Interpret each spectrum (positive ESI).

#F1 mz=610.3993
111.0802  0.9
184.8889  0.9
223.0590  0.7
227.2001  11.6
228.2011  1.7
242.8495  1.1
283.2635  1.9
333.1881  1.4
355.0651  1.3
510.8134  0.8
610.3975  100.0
Candidate ion formulas, none certain: C30H62NO7P2+ 0.20. Small ions: 111.0802 C7H11O+. Retention 9.4 min.

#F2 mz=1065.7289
227.2004  3.9 C14H27O2+
228.2048  1.9
1065.7289  100.0 precursor
Best ion formula, uncertain: C56H105O18+. Another ion of the same compound would help confirm this. Retention 9.6 min.

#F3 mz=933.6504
227.2001  2.3 C14H27O2+
228.2027  1.2
933.6498  100.0 precursor
Best ion formula, uncertain: C48H94NaO15+. Another ion of the same compound would help confirm this. Retention 9.7 min.

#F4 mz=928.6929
227.1999  100.0 C14H27O2+
228.2029  11.0
928.6903  9.9 precursor
Ion C48H98NO15+, likely [M+NH4]+ of C48H94O15; structure open. Retention 9.7 min.
Possible structures for C48H94O15 [M+NH4]+ (probability): CCCCCCCCCCCC(=O)OCCOCCOCCOCCOCCOCCOCCOCCOCCOCCOCCOCCOC(=O)CCCCCCCCCCC, p=0.41 | none of these, p=0.59

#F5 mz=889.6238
227.2005  2.3 C14H27O2+
228.2035  0.8
889.6232  100.0 precursor
Best ion formula, uncertain: C46H90NaO14+. A better scan would help confirm this. Retention 9.7 min.
Possible structures for C46H90O14 [M+Na]+ (probability): CCCCCCCCCCCC(=O)OCCOCCOCCOCCOCCOCCOCCOCCOCCOCCOCCOC(=O)CCCCCCCCCCC, p=0.29 | none of these, p=0.71

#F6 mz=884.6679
227.2002  100.0 C14H27O2+
228.2023  18.3
307.2613  4.8 C20H35O2+
884.6676  9.0 precursor
Likely CCCCCCCCCCCC(=O)OCCOCCOCCOCCOCCOCCOCCOCCOCCOCCOCCOC(=O)CCCCCCCCCCC or a close isomer (C46H90O14, [M+NH4]+). Likely class: Glycerolipids. Retention 9.7 min.
Possible structures for C46H90O14 [M+NH4]+ (probability): CCCCCCCCCCCC(=O)OCCOCCOCCOCCOCCOCCOCCOCCOCCOCCOCCOC(=O)CCCCCCCCCCC, p=0.78 | none of these, p=0.22

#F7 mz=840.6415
227.1999  100.0 C14H27O2+
228.2025  16.6
840.6397  8.4 precursor
Likely CCCCCCCCCCCC(=O)OCCOCCOCCOCCOCCOCCOCCOCCOCCOCCOC(=O)CCCCCCCCCCC or a close isomer (C44H86O13, [M+NH4]+). Retention 9.8 min.
Possible structures for C44H86O13 [M+NH4]+ (probability): CCCCCCCCCCCC(=O)OCCOCCOCCOCCOCCOCCOCCOCCOCCOCCOC(=O)CCCCCCCCCCC, p=0.79 | none of these, p=0.21

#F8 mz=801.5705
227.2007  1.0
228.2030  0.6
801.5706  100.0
Best ion formula, uncertain: C42H82NaO12+. Another ion of the same compound would help confirm this. Retention 9.8 min.

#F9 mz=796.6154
227.2000  100.0 C14H27O2+
228.2034  14.8
796.6158  7.8 precursor
Tentatively CCCCCCCCCCCC(=O)OCCOCCOCCOCCOCCOCCOCCOCCOCCOC(=O)CCCCCCCCCCC or a related isomer (C42H82O12, [M+NH4]+). Retention 9.8 min.
Possible structures for C42H82O12 [M+NH4]+ (probability): CCCCCCCCCCCC(=O)OCCOCCOCCOCCOCCOCCOCCOCCOCCOC(=O)CCCCCCCCCCC, p=0.57 | CCCCCCCCCCCCCC(=O)OCCOCCOCCOCCOCCOCCOCCOCCOCCOC(=O)CCCCCCCCC (in silico), p=0.03 | none of these, p=0.40

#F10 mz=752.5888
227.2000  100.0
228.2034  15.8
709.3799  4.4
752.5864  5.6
Candidate ion formulas, none certain: C40H82NO11+ 0.13. Retention 9.8 min.

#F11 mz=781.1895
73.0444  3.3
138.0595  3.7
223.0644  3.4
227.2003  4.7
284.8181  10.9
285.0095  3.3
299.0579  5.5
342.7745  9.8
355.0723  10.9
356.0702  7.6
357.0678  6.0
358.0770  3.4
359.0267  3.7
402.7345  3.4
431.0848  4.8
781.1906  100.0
Reads as siloxane background ion. A better scan would help confirm this. Retention 9.9 min.

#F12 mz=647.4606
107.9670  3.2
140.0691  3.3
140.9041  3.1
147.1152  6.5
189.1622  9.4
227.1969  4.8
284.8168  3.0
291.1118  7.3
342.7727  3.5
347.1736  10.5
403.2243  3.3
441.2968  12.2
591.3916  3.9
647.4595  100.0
Ion formula C42H64O3P+; adduct and structure open. A better scan would help confirm this. Retention 10.0 min.

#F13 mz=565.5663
281.2937  17.1 C18H37N2+
282.2786  91.6 C18H36NO+
283.2821  20.1
299.3055  22.8 C18H39N2O+
300.3115  5.9
309.3261  18.1 C20H41N2+
310.3101  100.0 C20H40NO+
311.3129  18.7
327.3347  22.5 C20H43N2O+
328.3392  4.7
565.5667  6.4 precursor
Likely N-[2-(hexadecanoylamino)ethyl]octadecanamide, CCCCCCCCCCCCCCCCCC(=O)NCCNC(=O)CCCCCCCCCCCCCCC or a close isomer (C36H72N2O2, [M+H]+). Likely class: Fatty Acyls. Retention 10.3 min.
Possible structures for C36H72N2O2 [M+H]+ (probability): N-[2-(hexadecanoylamino)ethyl]octadecanamide, CCCCCCCCCCCCCCCCCC(=O)NCCNC(=O)CCCCCCCCCCCCCCC, p=0.73 | none of these, p=0.27

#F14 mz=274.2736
88.0753  7.4 C4H10NO+ loss of C12H26O
217.1017  4.4
230.2427  4.6
256.2615  21.3 C16H34NO+ loss of H2O
274.2734  100.0 precursor
Tentatively Lauryldiethanolamine, CCCCCCCCCCCCN(CCO)CCO or a related isomer (C16H35NO2, [M+H]+). Retention 10.5 min.
Possible structures for C16H35NO2 [M+H]+ (probability): Lauryldiethanolamine, CCCCCCCCCCCCN(CCO)CCO, p=0.48 | none of these, p=0.52

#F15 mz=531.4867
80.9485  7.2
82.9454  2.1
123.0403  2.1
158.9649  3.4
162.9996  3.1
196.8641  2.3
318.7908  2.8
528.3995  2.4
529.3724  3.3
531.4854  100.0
Ion formula C32H64N2NaO2+; adduct and structure open. Another ion of the same compound would help confirm this. Retention 10.7 min.

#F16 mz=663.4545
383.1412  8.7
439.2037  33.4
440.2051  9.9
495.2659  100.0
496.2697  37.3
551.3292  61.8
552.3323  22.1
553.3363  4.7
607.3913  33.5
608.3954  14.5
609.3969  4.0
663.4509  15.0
[M+H]+ of C42H63O4P, probably Tris(2,4-di-tert-butylphenyl)phosphate, CC(C)(C)c1ccc(OP(=O)(Oc2ccc(C(C)(C)C)cc2C(C)(C)C)Oc2ccc(C(C)(C)C)cc2C(C)(C)C)c(C(C)(C)C)c1. Retention 11.1 min.

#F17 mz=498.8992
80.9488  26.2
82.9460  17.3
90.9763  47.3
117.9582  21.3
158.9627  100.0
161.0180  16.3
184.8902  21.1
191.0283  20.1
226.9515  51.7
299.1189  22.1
Reads as inorganic or metal-containing ion. Retention 11.2 min.

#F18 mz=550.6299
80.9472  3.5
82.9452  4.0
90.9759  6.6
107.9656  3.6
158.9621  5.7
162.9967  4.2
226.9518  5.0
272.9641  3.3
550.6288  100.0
Reads as inorganic or metal-containing ion. Retention 11.4 min.

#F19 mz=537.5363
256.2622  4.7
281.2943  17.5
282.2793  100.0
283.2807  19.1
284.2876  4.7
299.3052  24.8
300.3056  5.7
Ion formula C34H69N2O2+; adduct and structure open. Retention 11.7 min.

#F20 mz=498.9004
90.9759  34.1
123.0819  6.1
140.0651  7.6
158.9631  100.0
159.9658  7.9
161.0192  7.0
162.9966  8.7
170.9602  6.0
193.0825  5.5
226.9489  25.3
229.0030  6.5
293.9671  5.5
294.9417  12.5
Reads as salt cluster ion (C7H3O10F6Na6+). Retention 11.9 min.

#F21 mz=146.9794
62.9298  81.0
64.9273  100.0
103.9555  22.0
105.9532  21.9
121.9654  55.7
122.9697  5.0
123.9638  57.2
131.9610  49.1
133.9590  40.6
Reads as inorganic or metal-containing ion. Retention 12.1 min.

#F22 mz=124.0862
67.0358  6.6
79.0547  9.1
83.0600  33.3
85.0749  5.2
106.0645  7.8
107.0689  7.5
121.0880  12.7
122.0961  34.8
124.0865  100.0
Small ions: 83.0600 C4H7N2+. Retention 12.2 min.

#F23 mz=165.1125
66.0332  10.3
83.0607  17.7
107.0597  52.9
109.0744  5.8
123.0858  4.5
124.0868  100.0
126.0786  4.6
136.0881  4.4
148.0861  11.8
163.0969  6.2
Mass differences fit NH3 to 148.0861. Small ions: 163.0969 C8H11N4+, 148.0861 C8H10N3+, 107.0597 C6H7N2+, 66.0332 C4H4N+. Retention 12.2 min.

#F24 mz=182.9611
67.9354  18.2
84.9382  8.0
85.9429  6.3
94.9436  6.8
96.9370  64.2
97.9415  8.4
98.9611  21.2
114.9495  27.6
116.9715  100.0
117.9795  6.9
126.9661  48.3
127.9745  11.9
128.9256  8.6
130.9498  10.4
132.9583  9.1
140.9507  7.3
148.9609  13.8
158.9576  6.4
Reads as inorganic or metal-containing ion. Retention 12.2 min.

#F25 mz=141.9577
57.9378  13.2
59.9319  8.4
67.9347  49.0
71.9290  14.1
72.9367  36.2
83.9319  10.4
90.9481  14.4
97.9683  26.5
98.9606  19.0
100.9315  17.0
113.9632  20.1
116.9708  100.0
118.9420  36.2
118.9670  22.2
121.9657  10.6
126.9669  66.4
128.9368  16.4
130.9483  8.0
Reads as inorganic or metal-containing ion. Retention 12.3 min.

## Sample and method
Source given for the study: Marine Sediment
Acquired on: impact
Sample: extract: 50% methanol; material: marine reef sediment; method: C18 RP-UHPLC, positive mode, Bruker maXis Impact
Dataset: SEED Sediment Samples Dec 2018
Tags: Marine Sediment, Reef, Soil
MassIVE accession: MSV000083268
